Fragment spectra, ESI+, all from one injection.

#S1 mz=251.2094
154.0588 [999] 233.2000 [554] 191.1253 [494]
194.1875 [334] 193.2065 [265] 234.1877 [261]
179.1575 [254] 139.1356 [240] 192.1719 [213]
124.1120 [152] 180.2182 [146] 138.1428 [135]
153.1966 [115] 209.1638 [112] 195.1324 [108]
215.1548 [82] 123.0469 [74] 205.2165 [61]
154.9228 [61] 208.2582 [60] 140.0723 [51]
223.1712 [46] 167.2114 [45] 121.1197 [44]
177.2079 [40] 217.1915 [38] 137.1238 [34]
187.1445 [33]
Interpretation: Ion formula probably C15H27N2O+. Much of the strong signal is not assigned to this ion. RT 79.1 min.

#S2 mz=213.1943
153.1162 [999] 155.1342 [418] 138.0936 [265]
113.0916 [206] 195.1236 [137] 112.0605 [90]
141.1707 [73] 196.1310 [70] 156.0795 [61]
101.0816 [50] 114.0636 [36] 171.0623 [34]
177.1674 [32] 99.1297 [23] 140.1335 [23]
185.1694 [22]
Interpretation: Ion formula probably C12H25N2O+. This scan alone may not settle the call. Much of the strong signal is not assigned to this ion. RT 79.5 min.

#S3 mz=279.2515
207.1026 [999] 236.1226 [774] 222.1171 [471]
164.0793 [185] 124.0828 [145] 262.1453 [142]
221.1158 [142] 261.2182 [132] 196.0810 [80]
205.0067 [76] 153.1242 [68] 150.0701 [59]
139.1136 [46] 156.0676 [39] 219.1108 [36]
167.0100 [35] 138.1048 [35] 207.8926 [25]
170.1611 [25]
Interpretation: Ion formula probably C16H31N4+. This scan alone may not settle the call. Much of the strong signal is not assigned to this ion. RT 79.4 min.

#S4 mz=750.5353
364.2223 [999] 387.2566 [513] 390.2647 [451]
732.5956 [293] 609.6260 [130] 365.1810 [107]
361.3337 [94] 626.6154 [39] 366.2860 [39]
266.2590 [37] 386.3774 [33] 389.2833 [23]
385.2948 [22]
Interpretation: Ion formula C43H77NO7P+; adduct and structure open. Class: Glycerophospholipids. This scan alone may not settle the call. RT 80.5 min.
Fragment ions: 364.2223: C17H35NO5P+

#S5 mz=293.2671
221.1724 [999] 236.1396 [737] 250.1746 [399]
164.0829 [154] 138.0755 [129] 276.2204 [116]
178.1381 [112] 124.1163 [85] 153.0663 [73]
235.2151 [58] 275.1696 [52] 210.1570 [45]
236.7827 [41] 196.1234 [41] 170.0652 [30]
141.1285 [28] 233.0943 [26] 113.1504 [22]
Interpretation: Ion formula C17H33N4+; adduct and structure open. This scan alone may not settle the call. Much of the strong signal is not assigned to this ion. RT 79.7 min.

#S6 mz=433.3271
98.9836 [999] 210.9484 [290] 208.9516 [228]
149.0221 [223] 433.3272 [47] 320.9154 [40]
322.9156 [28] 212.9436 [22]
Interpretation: Ion formula probably C27H45O4+. This scan alone may not settle the call. Much of the strong signal is not assigned to this ion. RT 79.3 min.

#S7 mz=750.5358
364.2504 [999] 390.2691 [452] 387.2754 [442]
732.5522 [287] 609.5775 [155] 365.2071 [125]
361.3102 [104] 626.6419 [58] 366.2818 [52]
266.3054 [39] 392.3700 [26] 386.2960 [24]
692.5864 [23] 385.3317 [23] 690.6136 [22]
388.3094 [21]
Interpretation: Ion formula probably C43H77NO7P+. RT 79.5 min.
Fragment ions: 365.2071: C17H34O6P+; 387.2754: C24H37NO3+•

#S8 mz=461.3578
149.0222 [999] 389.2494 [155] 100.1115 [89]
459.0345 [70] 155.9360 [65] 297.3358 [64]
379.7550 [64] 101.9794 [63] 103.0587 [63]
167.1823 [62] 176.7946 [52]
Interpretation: Likely formula C29H48O4 ([M+H]+, ion C29H49O4+). Class: Benzene and substituted derivatives. RT 79.0 min.
Candidates for C29H48O4 [M+H]+, with the chance of each: 1-O-decyl 2-O-undecyl benzene-1,2-dicarboxylate, CCCCCCCCCCCOC(=O)c1ccccc1C(=O)OCCCCCCCCCC, p=20%; 2-henicosoxycarbonylbenzoic acid, CCCCCCCCCCCCCCCCCCCCCOC(=O)c1ccccc1C(=O)O, p=7%; something else, p=73%
Fragment ions: 149.0222: C8H5O3+

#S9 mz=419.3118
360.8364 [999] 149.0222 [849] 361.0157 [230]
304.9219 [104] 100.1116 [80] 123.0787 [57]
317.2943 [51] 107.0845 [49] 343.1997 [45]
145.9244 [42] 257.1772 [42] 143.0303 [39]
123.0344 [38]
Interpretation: Ion formula probably C26H43O4+. RT 79.9 min.

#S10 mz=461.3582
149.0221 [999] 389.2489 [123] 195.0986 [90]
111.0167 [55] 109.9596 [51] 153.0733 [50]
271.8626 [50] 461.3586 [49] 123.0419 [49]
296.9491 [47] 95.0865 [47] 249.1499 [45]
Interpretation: Likely formula C29H48O4 ([M+H]+, ion C29H49O4+). RT 80.1 min.
Candidates for C29H48O4 [M+H]+, with the chance of each: 1-O-decyl 2-O-undecyl benzene-1,2-dicarboxylate, CCCCCCCCCCCOC(=O)c1ccccc1C(=O)OCCCCCCCCCC, p=20%; 2-henicosoxycarbonylbenzoic acid, CCCCCCCCCCCCCCCCCCCCCOC(=O)c1ccccc1C(=O)O, p=7%; something else, p=73%
Fragment ions: 149.0221: C8H5O3+; 461.3586: precursor

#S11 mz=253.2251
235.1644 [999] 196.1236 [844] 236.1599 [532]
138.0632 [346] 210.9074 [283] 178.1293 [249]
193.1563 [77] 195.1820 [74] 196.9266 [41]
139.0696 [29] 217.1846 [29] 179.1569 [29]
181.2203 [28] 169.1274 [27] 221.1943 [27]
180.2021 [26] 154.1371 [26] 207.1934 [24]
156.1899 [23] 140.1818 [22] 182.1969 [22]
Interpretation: Ion formula C15H29N2O+; adduct and structure open. This scan alone may not settle the call. Much of the strong signal is not assigned to this ion. RT 80.4 min.

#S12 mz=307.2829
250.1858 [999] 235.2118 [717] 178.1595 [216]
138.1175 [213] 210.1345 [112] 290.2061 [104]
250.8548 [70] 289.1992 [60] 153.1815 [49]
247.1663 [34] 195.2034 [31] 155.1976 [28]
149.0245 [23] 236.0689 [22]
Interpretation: Ion formula C18H35N4+; adduct and structure open. This scan alone may not settle the call. Much of the strong signal is not assigned to this ion. RT 80.1 min.

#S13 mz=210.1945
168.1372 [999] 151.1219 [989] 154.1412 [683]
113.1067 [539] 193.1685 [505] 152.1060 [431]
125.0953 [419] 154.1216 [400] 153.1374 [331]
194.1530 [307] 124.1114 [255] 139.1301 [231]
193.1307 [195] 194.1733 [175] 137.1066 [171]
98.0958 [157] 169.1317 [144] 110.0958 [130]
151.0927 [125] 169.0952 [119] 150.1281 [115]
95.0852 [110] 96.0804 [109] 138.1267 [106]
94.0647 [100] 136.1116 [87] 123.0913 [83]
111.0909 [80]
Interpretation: Ion formula C12H24N3+; adduct and structure open. This scan alone may not settle the call. RT 80.5 min.

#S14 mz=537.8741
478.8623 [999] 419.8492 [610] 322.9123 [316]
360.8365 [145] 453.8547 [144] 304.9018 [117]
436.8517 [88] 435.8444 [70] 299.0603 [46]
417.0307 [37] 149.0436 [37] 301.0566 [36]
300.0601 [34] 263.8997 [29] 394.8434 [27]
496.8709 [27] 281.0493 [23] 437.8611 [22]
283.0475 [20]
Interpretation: Reads as inorganic or metal-containing ion. RT 80.1 min.

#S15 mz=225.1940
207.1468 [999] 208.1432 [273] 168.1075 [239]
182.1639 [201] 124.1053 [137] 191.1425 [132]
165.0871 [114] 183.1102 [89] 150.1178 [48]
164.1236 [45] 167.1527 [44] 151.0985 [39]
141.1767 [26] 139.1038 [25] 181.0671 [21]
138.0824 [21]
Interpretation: Ion formula C13H25N2O+; adduct and structure open. This scan alone may not settle the call. Much of the strong signal is not assigned to this ion. RT 80.5 min.

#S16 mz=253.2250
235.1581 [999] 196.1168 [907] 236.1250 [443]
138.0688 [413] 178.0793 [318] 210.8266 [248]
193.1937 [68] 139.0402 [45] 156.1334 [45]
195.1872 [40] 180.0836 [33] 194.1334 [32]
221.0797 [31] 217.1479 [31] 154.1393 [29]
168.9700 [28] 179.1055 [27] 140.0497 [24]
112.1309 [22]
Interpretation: Ion formula C15H29N2O+; adduct and structure open. This scan alone may not settle the call. Much of the strong signal is not assigned to this ion. RT 79.3 min.

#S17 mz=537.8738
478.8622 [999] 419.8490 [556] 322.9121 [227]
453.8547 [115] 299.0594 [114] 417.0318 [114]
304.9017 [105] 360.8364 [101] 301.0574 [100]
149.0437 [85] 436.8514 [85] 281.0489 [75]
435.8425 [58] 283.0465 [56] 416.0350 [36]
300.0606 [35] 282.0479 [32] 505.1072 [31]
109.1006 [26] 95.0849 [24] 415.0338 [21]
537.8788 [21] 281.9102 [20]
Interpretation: Reads as inorganic or metal-containing ion. RT 79.0 min.

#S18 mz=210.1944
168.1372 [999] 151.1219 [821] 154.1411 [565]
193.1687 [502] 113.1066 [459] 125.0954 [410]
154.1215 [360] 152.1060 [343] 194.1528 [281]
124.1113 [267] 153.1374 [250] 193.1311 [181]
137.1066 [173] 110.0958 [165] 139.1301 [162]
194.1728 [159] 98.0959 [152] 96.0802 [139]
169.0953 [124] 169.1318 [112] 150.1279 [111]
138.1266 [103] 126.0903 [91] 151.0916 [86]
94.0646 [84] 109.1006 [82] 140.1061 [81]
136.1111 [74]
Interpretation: Ion formula C12H24N3+; adduct and structure open. This scan alone may not settle the call. RT 79.4 min.

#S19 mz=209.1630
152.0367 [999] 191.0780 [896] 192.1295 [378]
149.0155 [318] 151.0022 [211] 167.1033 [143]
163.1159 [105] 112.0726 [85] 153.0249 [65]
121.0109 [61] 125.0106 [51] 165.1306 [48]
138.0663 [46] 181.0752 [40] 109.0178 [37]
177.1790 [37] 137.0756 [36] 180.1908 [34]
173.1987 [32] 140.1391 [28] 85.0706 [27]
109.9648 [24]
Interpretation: Ion formula C12H21N2O+; adduct and structure open. This scan alone may not settle the call. Much of the strong signal is not assigned to this ion. RT 79.6 min.

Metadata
Species: Mus musculus
Study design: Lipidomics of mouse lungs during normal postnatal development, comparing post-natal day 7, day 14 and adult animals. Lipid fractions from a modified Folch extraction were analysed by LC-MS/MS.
Sample metadata: strain: C57BL/6J; material: lung; method: LC-MS/MS lipidomics, HSS T3 column, Velos Orbitrap, positive mode
Data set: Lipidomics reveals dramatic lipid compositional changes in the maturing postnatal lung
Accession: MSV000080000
